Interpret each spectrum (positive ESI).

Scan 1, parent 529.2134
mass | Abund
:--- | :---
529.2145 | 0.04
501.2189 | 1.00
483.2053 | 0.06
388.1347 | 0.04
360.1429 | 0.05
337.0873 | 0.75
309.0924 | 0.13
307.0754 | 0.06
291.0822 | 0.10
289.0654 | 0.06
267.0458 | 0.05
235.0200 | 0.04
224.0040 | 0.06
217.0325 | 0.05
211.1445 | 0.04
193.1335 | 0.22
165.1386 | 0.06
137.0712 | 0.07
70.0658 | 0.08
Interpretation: Neutral losses: CO to 501.2189. By mass alone: 165.1386 C10H17N2+, 137.0712 C7H9N2O+. tR 96 s.

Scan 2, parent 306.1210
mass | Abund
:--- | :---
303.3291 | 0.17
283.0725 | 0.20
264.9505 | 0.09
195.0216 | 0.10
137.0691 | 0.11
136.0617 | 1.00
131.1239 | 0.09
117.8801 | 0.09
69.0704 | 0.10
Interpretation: By mass alone: 136.0617 C5H6N5+, 69.0704 C5H9+. tR 99 s.

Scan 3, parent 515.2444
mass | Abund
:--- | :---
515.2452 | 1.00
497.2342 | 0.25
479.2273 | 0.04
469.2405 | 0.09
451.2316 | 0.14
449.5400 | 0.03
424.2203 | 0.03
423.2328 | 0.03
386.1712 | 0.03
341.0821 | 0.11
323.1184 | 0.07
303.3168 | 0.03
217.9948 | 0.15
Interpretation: Neutral losses: H2O to 497.2342, CH2O2 to 469.2405. tR 99 s.

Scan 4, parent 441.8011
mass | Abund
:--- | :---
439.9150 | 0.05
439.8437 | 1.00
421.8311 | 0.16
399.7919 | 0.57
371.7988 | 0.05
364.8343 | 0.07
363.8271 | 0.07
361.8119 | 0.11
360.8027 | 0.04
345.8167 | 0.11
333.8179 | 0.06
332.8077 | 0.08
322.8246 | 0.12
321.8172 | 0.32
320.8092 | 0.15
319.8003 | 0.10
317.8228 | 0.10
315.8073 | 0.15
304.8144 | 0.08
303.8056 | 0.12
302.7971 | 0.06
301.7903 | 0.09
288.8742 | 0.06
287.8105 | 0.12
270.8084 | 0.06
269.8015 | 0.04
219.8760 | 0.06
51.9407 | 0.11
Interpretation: Reads as inorganic or metal-containing ion. Confidence 0.80. tR 99 s.

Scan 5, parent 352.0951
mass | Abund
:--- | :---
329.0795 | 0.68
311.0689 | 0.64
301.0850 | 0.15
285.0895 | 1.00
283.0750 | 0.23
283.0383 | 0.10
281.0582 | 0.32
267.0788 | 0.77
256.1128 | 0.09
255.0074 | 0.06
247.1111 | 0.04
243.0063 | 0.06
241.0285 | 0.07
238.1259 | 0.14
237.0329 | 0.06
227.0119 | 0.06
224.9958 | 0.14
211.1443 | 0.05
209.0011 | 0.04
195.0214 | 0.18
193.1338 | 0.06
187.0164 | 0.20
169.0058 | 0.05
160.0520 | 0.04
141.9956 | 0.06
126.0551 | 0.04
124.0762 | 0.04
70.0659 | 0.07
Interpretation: Likely iron adduct ion: FeC14H22N3O4+. Confidence 0.89. tR 99 s.

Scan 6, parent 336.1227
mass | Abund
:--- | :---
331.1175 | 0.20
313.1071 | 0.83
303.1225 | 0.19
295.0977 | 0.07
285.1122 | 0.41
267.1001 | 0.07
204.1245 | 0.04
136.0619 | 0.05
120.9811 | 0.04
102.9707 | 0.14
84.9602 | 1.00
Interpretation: Likely calcium adduct ion: CaC14H22N3O4+. Confidence 0.66. tR 100 s.

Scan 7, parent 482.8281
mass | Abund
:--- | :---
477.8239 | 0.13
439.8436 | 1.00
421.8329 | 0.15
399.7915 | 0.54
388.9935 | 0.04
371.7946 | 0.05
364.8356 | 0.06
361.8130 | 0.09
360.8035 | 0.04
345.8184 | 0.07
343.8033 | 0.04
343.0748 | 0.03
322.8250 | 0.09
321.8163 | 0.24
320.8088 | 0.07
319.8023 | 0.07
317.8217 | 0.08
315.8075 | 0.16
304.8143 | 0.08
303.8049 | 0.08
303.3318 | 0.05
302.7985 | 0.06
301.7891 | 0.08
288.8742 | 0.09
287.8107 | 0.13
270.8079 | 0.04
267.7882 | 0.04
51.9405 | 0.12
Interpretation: Reads as inorganic or metal-containing ion. Confidence 0.80. tR 102 s.

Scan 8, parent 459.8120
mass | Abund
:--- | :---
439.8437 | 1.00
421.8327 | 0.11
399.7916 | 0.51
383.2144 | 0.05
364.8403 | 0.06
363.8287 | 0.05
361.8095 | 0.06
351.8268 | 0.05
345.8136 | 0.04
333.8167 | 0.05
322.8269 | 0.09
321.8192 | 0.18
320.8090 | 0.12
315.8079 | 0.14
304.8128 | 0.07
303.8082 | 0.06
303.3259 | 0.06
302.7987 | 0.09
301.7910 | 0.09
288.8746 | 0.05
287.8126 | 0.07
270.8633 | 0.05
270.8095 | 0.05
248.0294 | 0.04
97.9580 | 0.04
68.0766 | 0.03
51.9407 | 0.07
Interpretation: Reads as inorganic or metal-containing ion. Confidence 0.80. tR 103 s.

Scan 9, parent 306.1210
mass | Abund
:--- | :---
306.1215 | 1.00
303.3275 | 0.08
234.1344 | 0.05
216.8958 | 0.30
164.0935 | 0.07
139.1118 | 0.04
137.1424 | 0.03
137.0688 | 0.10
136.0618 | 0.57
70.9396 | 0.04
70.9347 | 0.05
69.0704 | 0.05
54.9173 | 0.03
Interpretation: By mass alone: 164.0935 C7H10N5+, 139.1118 C9H15O+, 136.0618 C5H6N5+, 69.0704 C5H9+. tR 104 s.

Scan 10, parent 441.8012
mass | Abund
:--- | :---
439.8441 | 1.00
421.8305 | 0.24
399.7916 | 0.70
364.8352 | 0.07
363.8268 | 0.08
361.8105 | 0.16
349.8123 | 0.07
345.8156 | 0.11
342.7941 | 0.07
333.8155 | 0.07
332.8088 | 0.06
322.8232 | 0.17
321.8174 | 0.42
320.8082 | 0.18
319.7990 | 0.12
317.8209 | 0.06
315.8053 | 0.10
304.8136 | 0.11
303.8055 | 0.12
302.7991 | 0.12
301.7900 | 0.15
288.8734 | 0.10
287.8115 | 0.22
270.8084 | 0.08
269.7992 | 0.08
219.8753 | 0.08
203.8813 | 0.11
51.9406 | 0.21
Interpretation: Reads as inorganic or metal-containing ion. Confidence 0.80. tR 105 s.

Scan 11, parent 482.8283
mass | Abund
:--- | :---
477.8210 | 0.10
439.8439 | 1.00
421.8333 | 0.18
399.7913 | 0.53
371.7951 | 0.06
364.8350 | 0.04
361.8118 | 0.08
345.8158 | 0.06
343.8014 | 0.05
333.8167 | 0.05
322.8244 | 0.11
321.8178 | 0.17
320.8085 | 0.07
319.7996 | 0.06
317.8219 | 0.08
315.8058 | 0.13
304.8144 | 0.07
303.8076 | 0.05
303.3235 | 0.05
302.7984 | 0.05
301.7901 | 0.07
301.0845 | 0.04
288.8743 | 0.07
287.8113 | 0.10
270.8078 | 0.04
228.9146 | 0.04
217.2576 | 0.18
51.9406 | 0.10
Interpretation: Reads as inorganic or metal-containing ion. Confidence 0.80. tR 108 s.

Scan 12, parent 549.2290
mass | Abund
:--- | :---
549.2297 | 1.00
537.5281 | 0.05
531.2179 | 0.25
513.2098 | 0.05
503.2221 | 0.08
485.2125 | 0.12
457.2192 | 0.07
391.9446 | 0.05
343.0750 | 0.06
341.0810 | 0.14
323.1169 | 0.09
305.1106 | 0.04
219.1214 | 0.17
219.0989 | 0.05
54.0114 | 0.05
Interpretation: Neutral losses: 2 H2O to 513.2098. tR 108 s.

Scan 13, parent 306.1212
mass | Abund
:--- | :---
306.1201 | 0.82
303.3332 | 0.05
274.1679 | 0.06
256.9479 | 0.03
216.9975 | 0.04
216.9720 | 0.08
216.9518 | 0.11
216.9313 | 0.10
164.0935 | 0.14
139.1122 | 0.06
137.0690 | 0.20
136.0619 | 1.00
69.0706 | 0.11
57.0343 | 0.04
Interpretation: By mass alone: 164.0935 C7H10N5+, 139.1122 C9H15O+, 136.0619 C5H6N5+. tR 109 s.

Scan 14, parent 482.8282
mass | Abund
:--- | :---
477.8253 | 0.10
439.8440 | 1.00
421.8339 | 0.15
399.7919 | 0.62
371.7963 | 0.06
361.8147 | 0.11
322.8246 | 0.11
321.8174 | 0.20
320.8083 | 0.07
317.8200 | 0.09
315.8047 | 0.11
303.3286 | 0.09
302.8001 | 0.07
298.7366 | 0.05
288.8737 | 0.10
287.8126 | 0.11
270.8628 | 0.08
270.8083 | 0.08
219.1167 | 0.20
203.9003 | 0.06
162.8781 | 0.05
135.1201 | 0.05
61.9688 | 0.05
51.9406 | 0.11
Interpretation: Reads as inorganic or metal-containing ion. Confidence 0.80. tR 119 s.

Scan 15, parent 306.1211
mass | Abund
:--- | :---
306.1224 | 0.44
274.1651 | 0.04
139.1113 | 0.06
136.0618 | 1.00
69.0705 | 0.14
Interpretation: By mass alone: 136.0618 C5H6N5+, 69.0705 C5H9+. tR 120 s.

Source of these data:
Source given for the study: Staphylococcus
MS platform: Q Exactive HF
Study design: Butanol-extracted peptides from bacterial culture supernatants of Staphylococcus were analysed by non-targeted LC-MS/MS. The design includes heterologous expression of an antimicrobial peptide gene cluster and knockouts of individual cluster genes, plus cultures in different media.
Preparation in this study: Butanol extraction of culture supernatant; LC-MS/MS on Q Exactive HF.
Study: Staphylococcus epidermidis antimicrobial peptides and heterologous BGC knockout
Tags: Antimicrobial Peptides, Non-targeted Metabolomics
